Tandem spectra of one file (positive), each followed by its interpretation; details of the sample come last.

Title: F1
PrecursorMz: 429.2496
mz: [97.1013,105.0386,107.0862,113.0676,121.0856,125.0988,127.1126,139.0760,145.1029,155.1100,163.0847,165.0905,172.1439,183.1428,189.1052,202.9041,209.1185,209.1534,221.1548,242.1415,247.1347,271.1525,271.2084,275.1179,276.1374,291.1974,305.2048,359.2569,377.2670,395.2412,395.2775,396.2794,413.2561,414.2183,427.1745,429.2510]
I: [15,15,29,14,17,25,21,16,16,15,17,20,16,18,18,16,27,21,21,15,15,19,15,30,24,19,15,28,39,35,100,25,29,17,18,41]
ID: Low-mass fragments fit 121.0856 C5H13O3+, 107.0862 C8H11+, 97.1013 C7H13+. tR 4.5 min.

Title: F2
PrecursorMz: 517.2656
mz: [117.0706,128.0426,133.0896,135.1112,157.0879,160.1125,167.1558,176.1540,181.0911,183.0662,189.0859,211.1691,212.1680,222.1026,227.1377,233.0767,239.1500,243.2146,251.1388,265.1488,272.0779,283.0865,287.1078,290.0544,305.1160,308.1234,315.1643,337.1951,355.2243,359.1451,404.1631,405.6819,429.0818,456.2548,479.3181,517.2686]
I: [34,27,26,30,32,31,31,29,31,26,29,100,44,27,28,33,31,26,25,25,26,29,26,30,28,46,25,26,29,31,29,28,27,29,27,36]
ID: [M+H]+ of C29H35F3N2O3; best candidate, uncertain: Siponimod, CCc1cc(C(C)=NOCc2ccc(C3CCCCC3)c(C(F)(F)F)c2)ccc1CN1CC(C(=O)O)C1. tR 3.5 min.
Structure candidates for C29H35F3N2O3 [M+H]+, most likely first: Siponimod, CCc1cc(C(C)=NOCc2ccc(C3CCCCC3)c(C(F)(F)F)c2)ccc1CN1CC(C(=O)O)C1 62%; something else 38%

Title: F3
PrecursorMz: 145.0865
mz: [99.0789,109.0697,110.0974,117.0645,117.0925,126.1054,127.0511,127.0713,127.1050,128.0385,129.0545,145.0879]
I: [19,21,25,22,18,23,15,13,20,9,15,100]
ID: Losses from the precursor: CO to 117.0925. Best ion formula, uncertain: C7H13O3+. A better scan would help confirm this. tR 1.8 min.

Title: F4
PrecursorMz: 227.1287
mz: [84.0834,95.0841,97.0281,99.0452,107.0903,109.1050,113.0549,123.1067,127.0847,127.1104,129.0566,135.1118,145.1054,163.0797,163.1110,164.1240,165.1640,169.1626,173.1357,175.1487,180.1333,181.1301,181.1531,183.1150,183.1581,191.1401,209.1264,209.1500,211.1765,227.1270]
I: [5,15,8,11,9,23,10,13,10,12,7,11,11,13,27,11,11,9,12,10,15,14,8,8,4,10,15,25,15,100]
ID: Best ion formula, uncertain: C12H19O4+. May be an in-source fragment. tR 4.9 min.

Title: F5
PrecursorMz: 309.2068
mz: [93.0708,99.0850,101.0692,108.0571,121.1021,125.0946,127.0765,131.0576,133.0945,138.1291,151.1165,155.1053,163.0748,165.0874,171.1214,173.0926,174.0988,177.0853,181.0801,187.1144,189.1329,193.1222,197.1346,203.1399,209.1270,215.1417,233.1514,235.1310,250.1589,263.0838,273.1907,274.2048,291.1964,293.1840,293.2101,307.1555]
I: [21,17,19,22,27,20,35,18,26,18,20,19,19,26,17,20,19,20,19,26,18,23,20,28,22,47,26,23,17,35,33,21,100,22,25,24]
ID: Losses from the precursor: H2O to 291.1964. Assigned ions: 291.1964 C18H27O3+, 215.1417 C15H19O+, 127.0765 C7H11O2+, 121.1021 C9H13+. Best ion formula, uncertain: C18H29O4+. tR 3.6 min.

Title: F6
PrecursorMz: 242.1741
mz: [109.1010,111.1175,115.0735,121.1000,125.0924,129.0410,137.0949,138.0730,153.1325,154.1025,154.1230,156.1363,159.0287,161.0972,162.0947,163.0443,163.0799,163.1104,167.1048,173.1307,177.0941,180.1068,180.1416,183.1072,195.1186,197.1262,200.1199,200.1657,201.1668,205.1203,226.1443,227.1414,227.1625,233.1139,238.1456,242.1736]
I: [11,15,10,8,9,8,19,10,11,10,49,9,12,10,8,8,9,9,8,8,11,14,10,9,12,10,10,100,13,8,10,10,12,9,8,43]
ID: Losses from the precursor: C2H2O to 200.1657. Main product ions: 200.1657 C11H22NO2+, 154.1230 C9H16NO+, 137.0949 C9H13O+. Best ion formula, uncertain: C13H24NO3+. tR 3.6 min.
Structure candidates for C13H23NO3 [M+H]+, most likely first: ethyl (Z,5R)-3-acetamido-5-methyloct-2-enoate, CCCC(C)CC(=CC(=O)OCC)NC(C)=O 9%; CC(C)NC(=O)C1CCC(C)(C(=O)O)C1(C)C 4%; something else 87%

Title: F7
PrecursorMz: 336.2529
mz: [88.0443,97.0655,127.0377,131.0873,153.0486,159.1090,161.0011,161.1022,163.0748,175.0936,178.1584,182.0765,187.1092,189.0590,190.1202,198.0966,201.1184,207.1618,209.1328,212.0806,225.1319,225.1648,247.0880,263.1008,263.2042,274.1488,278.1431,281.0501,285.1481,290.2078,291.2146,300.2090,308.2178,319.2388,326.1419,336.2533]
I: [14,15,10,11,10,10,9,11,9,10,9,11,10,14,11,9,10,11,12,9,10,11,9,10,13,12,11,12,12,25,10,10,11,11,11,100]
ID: Main product ions: 225.1648 C17H21+, 131.0873 C10H11+, 97.0655 C6H9O+. Best ion formula, uncertain: C20H34NO3+. Some main peaks are unassigned, so the spectrum may be mixed. tR 4.5 min.

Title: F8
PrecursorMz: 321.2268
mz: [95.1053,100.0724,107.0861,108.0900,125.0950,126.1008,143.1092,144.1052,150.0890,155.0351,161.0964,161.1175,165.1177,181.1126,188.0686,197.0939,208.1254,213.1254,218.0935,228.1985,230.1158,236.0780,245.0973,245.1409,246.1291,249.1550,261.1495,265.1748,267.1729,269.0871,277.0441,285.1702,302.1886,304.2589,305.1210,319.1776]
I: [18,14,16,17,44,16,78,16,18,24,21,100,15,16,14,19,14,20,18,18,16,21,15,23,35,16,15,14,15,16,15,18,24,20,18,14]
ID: Main product ions: 161.1175 C8H17O3+, 161.0964 C11H13O+, 125.0950 C8H13O+, 107.0861 C8H11+. Best ion formula, uncertain: C16H33O6+. Some main peaks are unassigned, so the spectrum may be mixed. tR 2.7 min.

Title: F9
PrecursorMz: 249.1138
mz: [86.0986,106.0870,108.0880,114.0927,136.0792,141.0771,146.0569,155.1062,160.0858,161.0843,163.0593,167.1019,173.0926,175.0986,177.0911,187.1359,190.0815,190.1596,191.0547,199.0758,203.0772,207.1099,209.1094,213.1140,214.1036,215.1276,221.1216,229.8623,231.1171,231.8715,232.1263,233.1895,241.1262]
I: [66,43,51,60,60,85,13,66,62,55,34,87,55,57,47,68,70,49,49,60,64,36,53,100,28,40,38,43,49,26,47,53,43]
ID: Losses from the precursor: H2S to 215.1276. Low-mass fragments fit 106.0870 C4H12NO2+. tR 2.5 min.

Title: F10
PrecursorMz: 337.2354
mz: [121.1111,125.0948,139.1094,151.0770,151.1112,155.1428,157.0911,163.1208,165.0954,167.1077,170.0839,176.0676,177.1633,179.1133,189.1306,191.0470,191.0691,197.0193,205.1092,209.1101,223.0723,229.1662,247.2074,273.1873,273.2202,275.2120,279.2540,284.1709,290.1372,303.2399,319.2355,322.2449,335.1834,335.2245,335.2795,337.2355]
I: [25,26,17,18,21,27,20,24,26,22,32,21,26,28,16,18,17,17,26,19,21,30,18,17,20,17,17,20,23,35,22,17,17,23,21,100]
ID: Losses from the precursor: CH2O2 + H2O to 273.2202. Best ion formula, uncertain: C20H33O4+. A better scan would help confirm this. Some main peaks are unassigned, so the spectrum may be mixed. tR 5.2 min.

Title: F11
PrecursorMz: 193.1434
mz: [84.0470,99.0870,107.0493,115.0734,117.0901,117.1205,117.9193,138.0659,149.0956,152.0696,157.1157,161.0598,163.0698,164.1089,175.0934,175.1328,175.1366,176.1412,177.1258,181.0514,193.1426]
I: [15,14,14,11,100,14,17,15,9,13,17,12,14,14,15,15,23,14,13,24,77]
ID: Losses from the precursor: H2O to 175.1328. Tentative formulas, best first: C9H21O4+ (21% of fragment height). tR 2.3 min.

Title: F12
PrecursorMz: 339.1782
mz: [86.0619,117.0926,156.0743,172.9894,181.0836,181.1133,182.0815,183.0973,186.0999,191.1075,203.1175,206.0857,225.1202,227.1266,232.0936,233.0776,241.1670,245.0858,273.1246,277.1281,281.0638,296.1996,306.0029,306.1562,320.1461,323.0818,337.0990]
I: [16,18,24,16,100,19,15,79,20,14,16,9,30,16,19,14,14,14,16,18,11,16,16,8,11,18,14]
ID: Low-mass fragments fit 117.0926 C6H13O2+, 86.0619 C4H8NO+. tR 1.7 min.

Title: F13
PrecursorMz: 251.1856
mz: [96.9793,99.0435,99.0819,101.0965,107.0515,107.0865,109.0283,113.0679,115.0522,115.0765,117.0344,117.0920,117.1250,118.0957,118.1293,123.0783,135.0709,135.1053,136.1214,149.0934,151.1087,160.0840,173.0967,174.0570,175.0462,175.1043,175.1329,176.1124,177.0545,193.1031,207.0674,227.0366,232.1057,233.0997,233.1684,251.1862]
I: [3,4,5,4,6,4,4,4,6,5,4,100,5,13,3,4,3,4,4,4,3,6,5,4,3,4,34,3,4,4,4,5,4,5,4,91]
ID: Tentative formulas, best first: C12H27O5+ (43% of fragment height). tR 2.9 min.

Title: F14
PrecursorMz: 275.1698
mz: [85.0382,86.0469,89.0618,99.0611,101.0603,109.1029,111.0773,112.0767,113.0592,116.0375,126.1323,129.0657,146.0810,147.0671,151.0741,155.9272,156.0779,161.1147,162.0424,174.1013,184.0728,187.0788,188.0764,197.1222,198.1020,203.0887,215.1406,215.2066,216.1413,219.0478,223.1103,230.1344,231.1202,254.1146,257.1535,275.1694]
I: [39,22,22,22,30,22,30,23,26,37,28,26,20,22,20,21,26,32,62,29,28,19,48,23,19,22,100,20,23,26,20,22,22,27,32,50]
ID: Losses from the precursor: C6H6 to 197.1222. Low-mass fragments fit 146.0810 C6H12NO3+, 109.1029 C8H13+, 85.0382 C3H5N2O+. tR 1.9 min.

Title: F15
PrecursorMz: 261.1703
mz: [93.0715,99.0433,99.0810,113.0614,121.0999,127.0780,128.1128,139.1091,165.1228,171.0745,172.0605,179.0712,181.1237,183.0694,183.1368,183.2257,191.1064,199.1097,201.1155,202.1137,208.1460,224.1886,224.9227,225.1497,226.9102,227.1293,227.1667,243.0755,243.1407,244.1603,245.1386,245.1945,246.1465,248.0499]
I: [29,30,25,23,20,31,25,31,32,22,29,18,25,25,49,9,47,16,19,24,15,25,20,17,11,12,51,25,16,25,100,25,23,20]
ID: Losses from the precursor: 2 H2O to 225.1497. Low-mass fragments fit 113.0614 C6H9O2+, 93.0715 C7H9+. Tentative formulas, best first: C13H25O5+ (50% of fragment height). tR 3.2 min.

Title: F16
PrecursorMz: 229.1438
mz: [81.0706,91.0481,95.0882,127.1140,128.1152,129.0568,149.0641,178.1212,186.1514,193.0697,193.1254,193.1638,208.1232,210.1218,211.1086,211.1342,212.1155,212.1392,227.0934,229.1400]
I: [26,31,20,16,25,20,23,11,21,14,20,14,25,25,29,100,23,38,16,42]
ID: Losses from the precursor: H2O to 211.1342. Best ion formula, uncertain: C12H21O4+. Another ion of the same compound would help confirm this. tR 4.4 min.

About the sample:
Species: Homo sapiens
Acquired on: maXis
Study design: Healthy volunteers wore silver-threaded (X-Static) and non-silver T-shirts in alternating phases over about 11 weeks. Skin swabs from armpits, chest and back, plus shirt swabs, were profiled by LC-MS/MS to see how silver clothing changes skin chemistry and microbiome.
Material: skin swab, upper back
Time: Week 11
Clinical group: healthy
Method: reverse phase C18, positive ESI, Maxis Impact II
Dataset: Lululemon clothes study
